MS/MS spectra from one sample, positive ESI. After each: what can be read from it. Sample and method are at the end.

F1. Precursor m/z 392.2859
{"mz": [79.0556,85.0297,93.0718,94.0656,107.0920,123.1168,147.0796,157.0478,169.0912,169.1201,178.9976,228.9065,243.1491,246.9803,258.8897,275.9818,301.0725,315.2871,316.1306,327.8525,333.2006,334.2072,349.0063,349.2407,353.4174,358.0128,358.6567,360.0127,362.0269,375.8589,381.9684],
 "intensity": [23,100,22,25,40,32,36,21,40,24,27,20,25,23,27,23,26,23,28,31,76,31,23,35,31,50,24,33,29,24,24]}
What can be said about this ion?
Fragments with one fitting formula: 123.1168 C9H15+, 94.0656 C6H8N+. tR 5.2 min.

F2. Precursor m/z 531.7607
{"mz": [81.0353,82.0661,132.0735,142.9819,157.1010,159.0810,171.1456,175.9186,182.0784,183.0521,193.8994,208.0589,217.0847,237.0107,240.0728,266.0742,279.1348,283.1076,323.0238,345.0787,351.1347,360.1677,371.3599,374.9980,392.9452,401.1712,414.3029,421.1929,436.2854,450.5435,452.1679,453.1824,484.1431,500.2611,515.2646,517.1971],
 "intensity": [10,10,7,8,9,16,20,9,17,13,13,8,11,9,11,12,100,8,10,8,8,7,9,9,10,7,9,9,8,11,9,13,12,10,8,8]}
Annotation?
Fragments with one fitting formula: 157.1010 C12H13+, 82.0661 C5H8N+. tR 2.6 min.

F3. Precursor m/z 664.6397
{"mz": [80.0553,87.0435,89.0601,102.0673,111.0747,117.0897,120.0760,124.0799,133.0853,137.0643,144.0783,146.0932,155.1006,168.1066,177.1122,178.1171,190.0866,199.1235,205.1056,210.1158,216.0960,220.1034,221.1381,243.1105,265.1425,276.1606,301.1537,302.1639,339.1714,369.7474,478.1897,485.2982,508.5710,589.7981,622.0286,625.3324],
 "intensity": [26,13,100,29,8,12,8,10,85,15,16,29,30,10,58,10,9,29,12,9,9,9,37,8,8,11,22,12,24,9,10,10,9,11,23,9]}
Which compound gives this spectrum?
Fragments with one fitting formula: 89.0601 C4H9O2+, 87.0435 C4H7O2+. Commonly read as 89.0601 (polyethylene glycol unit), though other structures fit. tR 4.1 min.

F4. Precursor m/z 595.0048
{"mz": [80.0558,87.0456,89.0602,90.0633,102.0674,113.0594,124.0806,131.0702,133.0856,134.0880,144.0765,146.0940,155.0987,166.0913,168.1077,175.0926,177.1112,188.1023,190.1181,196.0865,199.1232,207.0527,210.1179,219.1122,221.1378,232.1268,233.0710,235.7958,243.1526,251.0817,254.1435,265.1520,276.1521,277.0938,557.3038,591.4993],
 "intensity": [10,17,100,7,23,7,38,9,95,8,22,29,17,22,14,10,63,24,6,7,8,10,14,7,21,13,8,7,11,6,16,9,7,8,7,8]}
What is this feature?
Fragments with one fitting formula: 144.0765 C5H10N3O2+, 89.0602 C4H9O2+. Commonly read as 89.0602 (polyethylene glycol unit), though other structures fit. tR 4.3 min.

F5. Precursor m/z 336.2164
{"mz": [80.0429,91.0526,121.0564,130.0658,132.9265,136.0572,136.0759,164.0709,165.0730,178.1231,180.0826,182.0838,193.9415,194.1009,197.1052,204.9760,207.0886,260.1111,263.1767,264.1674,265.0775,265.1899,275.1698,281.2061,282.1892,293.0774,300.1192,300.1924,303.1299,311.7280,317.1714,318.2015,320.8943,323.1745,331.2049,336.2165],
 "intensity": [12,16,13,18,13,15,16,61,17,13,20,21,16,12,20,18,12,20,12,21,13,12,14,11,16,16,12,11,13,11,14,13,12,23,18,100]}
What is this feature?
Likely formula C19H29NO4 ([M+H]+, ion C19H30NO4+). Some main peaks are unassigned, so the spectrum may be mixed. tR 3.1 min.

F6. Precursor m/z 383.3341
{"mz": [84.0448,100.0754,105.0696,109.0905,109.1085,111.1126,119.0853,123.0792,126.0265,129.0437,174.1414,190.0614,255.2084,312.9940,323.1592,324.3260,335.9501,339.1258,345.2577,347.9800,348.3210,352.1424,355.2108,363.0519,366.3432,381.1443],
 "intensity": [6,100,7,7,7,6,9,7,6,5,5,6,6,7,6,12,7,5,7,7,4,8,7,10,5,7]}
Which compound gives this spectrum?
Fragments with one fitting formula: 119.0853 C9H11+, 105.0696 C8H9+, 84.0448 C4H6NO+. tR 6.9 min.

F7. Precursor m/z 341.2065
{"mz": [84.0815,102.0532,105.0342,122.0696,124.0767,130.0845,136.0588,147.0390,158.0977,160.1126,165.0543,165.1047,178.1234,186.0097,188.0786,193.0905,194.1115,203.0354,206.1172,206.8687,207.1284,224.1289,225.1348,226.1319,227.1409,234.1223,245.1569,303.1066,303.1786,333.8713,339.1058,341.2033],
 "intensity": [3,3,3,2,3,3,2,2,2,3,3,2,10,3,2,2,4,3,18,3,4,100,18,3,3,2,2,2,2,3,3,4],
 "assignment": ["","","","","","","","","","","","","C11H16NO+","","","","","","C12H16NO2+","","","C12H18NO3+","","","","","","","","","","C17H29N2O5+ (precursor)"]}
Best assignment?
Tentative composition C17H29N2O5+. Estimated probability 0.68. tR 2.3 min.

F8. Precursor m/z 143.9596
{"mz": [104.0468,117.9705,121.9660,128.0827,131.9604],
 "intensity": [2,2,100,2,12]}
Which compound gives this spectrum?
Reads as inorganic or metal-containing ion. Estimated probability 0.80. tR 9.4 min.

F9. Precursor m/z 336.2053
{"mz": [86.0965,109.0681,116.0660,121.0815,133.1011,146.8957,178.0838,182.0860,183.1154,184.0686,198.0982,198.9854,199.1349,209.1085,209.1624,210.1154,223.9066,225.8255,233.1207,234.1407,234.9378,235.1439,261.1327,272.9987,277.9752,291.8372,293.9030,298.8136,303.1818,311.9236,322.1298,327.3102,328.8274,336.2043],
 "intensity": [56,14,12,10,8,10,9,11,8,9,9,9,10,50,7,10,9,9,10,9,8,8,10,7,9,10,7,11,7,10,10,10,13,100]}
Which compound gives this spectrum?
Fragments with one fitting formula: 133.1011 C10H13+, 86.0965 C5H12N+. Commonly read as 86.0965 (leucine or isoleucine immonium), though other structures fit. tR 2.8 min.

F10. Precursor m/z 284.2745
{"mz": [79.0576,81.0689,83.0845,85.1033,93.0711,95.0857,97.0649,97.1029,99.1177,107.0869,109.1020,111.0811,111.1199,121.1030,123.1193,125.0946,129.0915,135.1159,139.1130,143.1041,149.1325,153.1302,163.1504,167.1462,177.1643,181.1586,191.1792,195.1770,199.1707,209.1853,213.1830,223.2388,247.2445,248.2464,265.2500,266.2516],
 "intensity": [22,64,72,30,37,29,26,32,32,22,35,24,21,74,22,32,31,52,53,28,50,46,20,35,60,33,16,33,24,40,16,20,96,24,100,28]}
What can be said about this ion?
Not annotated. tR 7.6 min.

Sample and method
Organism: Homo sapiens
Mass spectrometer: impact
Preparation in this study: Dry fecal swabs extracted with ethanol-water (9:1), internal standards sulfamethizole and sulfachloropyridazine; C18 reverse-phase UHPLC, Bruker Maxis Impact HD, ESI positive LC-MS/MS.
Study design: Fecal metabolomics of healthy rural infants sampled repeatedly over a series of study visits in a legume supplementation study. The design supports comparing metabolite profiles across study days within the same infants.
This injection: extract: ethanol-water (9:1); clinical group: healthy; method: C18 reverse phase, ESI positive, Maxis Impact HD; time: day 6; material: feces
Study: Malawi Legume Study
Tags: Stool, metabolomics
